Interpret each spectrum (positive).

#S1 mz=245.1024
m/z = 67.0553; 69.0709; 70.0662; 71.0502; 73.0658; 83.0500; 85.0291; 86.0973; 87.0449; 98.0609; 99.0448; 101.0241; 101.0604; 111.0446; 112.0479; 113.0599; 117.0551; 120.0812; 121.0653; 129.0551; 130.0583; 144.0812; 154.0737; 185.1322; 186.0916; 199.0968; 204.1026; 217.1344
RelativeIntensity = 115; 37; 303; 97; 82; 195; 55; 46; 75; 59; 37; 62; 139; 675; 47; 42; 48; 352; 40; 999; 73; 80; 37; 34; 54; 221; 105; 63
Losses from the precursor: CH2O2 to 199.0968, C6H10O5 to 83.0500. Small ions: 144.0812 C10H10N+, 129.0551 C6H9O3+, 120.0812 C8H10N+, 111.0446 C6H7O2+, 101.0604 C5H9O2+, 101.0241 C4H5O3+, 98.0609 C5H8NO+, 87.0449 C4H7O2+, 85.0291 C4H5O2+, 83.0500 C5H7O+. Possible markers: 120.0812 (phenylalanine immonium). RT 333 s.

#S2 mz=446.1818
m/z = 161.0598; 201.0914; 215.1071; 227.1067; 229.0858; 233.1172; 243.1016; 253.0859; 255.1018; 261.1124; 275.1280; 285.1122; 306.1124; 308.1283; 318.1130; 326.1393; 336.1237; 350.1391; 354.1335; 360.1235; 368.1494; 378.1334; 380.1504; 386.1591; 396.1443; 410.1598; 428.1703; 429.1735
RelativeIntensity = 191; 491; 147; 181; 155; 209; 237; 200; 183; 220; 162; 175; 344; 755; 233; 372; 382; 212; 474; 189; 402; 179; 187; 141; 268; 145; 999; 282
label = C10H9O2+; C13H13O2+; C14H15O2+; C15H15O2+; C14H13O3+; C14H17O3+; C15H15O3+; C16H13O3+; C16H15O3+; C15H17O4+; C16H19O4+; C17H17O4+; -; C19H18NO3+; C20H16NO3+; C19H20NO4+; C20H18NO4+; C21H20NO4+ (loss of C2H8O4); C20H20NO5+ (loss of C3H8O3); C22H18NO4+ (loss of CH10O4); C21H22NO5+ (loss of C2H6O3); C22H20NO5+ (loss of CH8O3); C22H22NO5+ (loss of CH6O3); -; C22H22NO6+ (loss of CH6O2); C23H24NO6+ (loss of 2 H2O); C23H26NO7+ (loss of H2O); -
Ion formula probably C23H28NO8+. Estimated probability 0.79. RT 336 s.

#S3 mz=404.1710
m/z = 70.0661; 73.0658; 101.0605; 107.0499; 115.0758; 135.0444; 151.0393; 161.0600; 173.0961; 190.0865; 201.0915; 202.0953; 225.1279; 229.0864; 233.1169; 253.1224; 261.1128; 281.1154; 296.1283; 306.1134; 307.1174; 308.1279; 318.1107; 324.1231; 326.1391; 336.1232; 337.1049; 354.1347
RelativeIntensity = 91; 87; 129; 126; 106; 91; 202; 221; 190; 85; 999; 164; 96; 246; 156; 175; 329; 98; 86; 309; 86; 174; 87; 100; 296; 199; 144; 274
Likely calcium adduct ion: CaC15H30N3O7+. Estimated probability 0.61. RT 335 s.

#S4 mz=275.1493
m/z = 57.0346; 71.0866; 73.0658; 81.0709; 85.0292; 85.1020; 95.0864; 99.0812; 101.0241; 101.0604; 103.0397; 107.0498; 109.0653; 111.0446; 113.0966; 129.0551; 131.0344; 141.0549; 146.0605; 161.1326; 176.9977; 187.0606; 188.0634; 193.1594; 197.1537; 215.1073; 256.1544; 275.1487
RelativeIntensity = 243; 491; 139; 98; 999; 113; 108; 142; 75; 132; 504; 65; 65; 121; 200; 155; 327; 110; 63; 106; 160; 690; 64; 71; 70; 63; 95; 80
Losses from the precursor: C6H10O5 to 113.0966, C6H12O6 to 95.0864. Small ions: 141.0549 C7H9O3+, 129.0551 C6H9O3+, 113.0966 C7H13O+, 111.0446 C6H7O2+, 109.0653 C7H9O+, 103.0397 C4H7O3+, 101.0604 C5H9O2+, 101.0241 C4H5O3+, 99.0812 C6H11O+, 95.0864 C7H11+, 85.1020 C6H13+, 85.0292 C4H5O2+, 81.0709 C6H9+. RT 337 s.

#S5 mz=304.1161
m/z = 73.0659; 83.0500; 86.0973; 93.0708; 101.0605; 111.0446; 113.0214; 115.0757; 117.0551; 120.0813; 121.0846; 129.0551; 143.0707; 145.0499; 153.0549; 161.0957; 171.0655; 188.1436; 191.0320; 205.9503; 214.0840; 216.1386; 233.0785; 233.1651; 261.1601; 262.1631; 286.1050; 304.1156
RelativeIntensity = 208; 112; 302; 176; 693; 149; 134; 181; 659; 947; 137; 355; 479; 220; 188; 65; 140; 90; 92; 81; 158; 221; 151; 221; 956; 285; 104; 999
label = C4H9O+; C5H7O+; C5H12N+; C7H9+; C5H9O2+; C6H7O2+; C3H6NaO3+; C6H11O2+; C5H9O3+; C8H10N+; -; C6H9O3+; C7H11O3+; C6H9O4+; C8H9O3+; -; C8H11O4+; -; C8H8NaO4+; -; C11H13NNaO2+ (loss of C3H6O3); -; C11H14NaO4+ (loss of C3H5NO); -; -; -; C14H17NNaO4+ (loss of H2O); -
Ion formula probably C14H19NNaO5+. This ion alone may not settle the call. Estimated probability 0.71. RT 334 s.

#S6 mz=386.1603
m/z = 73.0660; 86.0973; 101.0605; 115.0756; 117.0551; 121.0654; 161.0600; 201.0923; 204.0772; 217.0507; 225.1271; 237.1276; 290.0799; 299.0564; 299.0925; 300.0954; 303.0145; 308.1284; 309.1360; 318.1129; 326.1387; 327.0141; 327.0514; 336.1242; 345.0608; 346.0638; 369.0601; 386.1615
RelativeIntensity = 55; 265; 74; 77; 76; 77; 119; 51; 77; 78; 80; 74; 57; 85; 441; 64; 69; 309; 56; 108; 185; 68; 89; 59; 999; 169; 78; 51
Small ions: 121.0654 C8H9O+, 117.0551 C5H9O3+, 115.0756 C6H11O2+, 101.0605 C5H9O2+, 86.0973 C5H12N+. Possible markers: 86.0973 (leucine or isoleucine immonium). RT 336 s.

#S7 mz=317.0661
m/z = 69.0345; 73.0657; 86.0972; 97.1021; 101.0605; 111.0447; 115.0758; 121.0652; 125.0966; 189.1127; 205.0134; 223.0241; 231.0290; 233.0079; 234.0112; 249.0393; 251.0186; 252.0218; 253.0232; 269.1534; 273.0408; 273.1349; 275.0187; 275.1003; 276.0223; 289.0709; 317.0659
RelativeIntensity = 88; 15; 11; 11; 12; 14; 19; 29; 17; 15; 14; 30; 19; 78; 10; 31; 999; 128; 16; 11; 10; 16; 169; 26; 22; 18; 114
Formula candidates: C16H13O7+ (64% of fragment height). RT 336 s.

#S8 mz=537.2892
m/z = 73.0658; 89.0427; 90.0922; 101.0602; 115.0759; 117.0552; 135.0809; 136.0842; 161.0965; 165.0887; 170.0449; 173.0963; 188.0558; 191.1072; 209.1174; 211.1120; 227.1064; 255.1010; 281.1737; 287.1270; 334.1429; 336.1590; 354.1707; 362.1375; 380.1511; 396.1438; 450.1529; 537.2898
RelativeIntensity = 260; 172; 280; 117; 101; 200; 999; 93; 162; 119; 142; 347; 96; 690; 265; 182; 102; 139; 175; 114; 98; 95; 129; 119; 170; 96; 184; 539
Small ions: 135.0809 C9H11O+, 117.0552 C5H9O3+, 115.0759 C6H11O2+, 101.0602 C5H9O2+, 90.0922 C4H12NO+. RT 338 s.

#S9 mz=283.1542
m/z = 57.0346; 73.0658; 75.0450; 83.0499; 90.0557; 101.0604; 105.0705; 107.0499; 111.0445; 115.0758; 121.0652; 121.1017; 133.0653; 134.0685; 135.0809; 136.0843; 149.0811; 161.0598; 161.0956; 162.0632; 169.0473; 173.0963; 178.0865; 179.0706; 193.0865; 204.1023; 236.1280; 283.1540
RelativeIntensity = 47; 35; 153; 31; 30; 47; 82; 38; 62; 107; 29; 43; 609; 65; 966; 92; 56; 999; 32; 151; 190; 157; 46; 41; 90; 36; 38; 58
label = C3H5O+; -; C3H7O2+; -; -; C5H9O2+; C8H9+; -; C6H7O2+; C6H11O2+; -; C9H13+; C9H9O+; -; C9H11O+; -; C6H13O4+; -; -; -; -; C12H13O+; -; C10H11O3+; C11H13O3+ (loss of C4H10O2); -; -; C15H23O5+ precursor
Likely formula C15H22O5 ([M+H]+, ion C15H23O5+). Estimated probability 0.77. RT 339 s.

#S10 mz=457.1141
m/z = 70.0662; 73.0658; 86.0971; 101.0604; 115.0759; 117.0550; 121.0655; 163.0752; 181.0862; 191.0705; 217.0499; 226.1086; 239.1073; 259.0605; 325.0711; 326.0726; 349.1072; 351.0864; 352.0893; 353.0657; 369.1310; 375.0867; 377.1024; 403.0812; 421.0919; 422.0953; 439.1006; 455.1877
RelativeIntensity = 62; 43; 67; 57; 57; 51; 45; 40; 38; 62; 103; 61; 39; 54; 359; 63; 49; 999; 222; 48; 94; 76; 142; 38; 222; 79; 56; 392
Small ions: 117.0550 C5H9O3+, 115.0759 C6H11O2+, 101.0604 C5H9O2+, 86.0971 C5H12N+. RT 333 s.

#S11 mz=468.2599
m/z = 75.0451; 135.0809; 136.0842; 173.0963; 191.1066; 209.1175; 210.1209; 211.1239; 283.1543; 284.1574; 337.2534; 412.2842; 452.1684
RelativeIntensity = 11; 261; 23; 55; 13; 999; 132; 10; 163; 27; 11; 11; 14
label = -; C9H11O+; -; C12H13O+; -; C12H17O3+; -; -; C15H23O5+; -; -; -; -
[M+NH4]+ of C24H34O8, probably CC(C)(c1ccc(OCC(O)CO)cc1)c1ccc(OCC(O)COCC(O)CO)cc1. Class: Benzene and substituted derivatives. Estimated probability 0.73. RT 338 s.
Chance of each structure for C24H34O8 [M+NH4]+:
- CC(C)(c1ccc(OCC(O)CO)cc1)c1ccc(OCC(O)COCC(O)CO)cc1, p=0.73
- none of these, p=0.27

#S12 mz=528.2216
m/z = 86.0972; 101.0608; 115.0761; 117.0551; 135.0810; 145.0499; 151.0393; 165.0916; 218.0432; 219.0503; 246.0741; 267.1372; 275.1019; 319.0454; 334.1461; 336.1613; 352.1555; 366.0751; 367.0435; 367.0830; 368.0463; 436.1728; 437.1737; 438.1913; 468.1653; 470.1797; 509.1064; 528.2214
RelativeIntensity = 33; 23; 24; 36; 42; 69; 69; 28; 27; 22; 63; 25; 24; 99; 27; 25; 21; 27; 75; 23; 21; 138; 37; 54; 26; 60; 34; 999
Small ions: 135.0810 C9H11O+, 117.0551 C5H9O3+, 115.0761 C6H11O2+, 86.0972 C5H12N+. Possible markers: 86.0972 (leucine or isoleucine immonium). RT 335 s.

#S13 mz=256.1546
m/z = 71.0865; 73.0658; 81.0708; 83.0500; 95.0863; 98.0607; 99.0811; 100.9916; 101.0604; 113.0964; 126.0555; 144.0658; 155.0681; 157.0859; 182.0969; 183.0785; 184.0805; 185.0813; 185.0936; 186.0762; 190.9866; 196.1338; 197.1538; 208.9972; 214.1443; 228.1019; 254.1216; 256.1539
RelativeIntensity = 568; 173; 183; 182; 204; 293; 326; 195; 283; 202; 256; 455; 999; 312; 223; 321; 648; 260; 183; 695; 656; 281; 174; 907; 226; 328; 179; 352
Losses from the precursor: C2H2O to 214.1443, C2H4O2 to 196.1338. Small ions: 144.0658 C6H10NO3+, 126.0555 C6H8NO2+, 113.0964 C7H13O+, 101.0604 C5H9O2+, 99.0811 C6H11O+, 98.0607 C5H8NO+, 95.0863 C7H11+, 83.0500 C5H7O+, 81.0708 C6H9+. RT 338 s.

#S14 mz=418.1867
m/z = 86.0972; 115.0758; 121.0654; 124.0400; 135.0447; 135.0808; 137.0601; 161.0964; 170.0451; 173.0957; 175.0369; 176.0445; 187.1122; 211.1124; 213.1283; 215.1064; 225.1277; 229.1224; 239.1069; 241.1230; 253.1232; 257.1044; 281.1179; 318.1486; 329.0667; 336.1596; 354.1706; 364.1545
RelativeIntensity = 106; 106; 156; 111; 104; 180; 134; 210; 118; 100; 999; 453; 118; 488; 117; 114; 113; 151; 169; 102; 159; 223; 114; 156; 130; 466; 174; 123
Likely calcium adduct ion: CaC17H31N4O4Na+. Estimated probability 0.61. RT 336 s.

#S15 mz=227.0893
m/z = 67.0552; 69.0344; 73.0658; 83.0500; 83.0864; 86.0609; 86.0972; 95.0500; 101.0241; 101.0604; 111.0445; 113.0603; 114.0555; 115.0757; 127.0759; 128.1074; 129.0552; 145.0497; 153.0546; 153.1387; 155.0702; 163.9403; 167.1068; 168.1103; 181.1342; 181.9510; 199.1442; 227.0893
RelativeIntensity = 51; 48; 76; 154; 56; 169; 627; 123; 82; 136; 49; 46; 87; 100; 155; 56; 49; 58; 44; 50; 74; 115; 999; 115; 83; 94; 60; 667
Small ions: 127.0759 C7H11O2+, 115.0757 C6H11O2+, 101.0604 C5H9O2+, 101.0241 C4H5O3+, 86.0609 C4H8NO+, 83.0864 C6H11+, 83.0500 C5H7O+. RT 339 s.

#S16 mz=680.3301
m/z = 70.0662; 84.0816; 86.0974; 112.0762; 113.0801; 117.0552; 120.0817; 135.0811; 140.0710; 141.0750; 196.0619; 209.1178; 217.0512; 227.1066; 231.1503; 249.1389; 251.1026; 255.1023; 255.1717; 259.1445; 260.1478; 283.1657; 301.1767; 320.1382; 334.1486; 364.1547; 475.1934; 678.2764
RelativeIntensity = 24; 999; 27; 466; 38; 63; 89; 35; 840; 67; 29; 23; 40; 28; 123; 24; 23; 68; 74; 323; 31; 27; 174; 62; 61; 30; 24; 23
Small ions: 140.0710 C7H10NO2+, 120.0817 C8H10N+, 117.0552 C5H9O3+, 112.0762 C6H10NO+, 84.0816 C5H10N+. Possible markers: 84.0816 (lysine or pipecolate immonium). RT 337 s.

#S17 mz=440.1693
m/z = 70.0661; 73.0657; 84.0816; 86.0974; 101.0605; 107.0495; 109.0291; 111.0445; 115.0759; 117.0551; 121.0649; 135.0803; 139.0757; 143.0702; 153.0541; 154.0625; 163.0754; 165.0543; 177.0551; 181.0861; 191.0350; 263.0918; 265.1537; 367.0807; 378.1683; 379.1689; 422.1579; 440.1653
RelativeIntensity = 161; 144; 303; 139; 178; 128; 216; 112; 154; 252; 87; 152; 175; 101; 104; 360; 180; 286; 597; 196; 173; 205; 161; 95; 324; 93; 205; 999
Formula candidates: C24H26NO7+ (85% of fragment height); C22H27NNaO7+ (90% of fragment height). If right, neutral C24H25NO7, [M+H]+. Under C24H26NO7+: fragment formulas: 263.0918 C14H15O5+, 191.0350 C10H7O4+, 181.0861 C10H13O3+, 177.0551 C10H9O3+, 165.0543 C9H9O3+, 163.0754 C10H11O2+, 143.0702 C7H11O3+, 139.0757 C8H11O2+, 135.0803 C9H11O+, 121.0649 C8H9O+, 117.0551 C5H9O3+, 115.0759 C6H11O2+, 111.0445 C6H7O2+, 109.0291 C6H5O2+, 107.0495 C7H7O+, 101.0605 C5H9O2+, 86.0974 C5H12N+, 84.0816 C5H10N+, 73.0657 C4H9O+, 70.0661 C4H8N+. RT 334 s.

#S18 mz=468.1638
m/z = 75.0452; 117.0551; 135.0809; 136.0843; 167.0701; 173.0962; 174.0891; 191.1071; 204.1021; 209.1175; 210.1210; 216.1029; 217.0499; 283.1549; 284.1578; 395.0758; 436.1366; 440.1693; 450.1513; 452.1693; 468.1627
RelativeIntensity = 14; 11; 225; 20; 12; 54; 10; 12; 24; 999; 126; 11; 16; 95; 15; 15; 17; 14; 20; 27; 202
label = -; -; C9H11O+; -; -; C12H13O+; -; -; -; C12H17O3+; -; -; -; C15H23O5+; -; -; -; -; -; -; C23H27NNaO8+ precursor
Ion formula probably C23H27NNaO8+. This ion alone may not settle the call. Estimated probability 0.74. RT 335 s.

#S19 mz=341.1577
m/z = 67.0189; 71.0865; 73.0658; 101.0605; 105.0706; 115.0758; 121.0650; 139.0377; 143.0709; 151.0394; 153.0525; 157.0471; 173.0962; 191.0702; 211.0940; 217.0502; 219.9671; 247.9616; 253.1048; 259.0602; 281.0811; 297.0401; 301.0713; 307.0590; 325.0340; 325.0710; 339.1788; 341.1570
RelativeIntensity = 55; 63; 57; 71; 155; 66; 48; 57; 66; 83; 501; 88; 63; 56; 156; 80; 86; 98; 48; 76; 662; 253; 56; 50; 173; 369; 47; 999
Small ions: 143.0709 C7H11O3+, 121.0650 C8H9O+, 115.0758 C6H11O2+, 105.0706 C8H9+, 101.0605 C5H9O2+. RT 339 s.

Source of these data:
Species: Fusarium fujikuroi
Instrument: Q Exactive
Medium: low-nitrogen ICI medium (6 mM NH4NO3)
Material: culture extract
Treatment: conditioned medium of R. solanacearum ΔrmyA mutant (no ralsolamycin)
Data set: Fusarium
Tags: Co-Culture 10% ICI 100% ICI
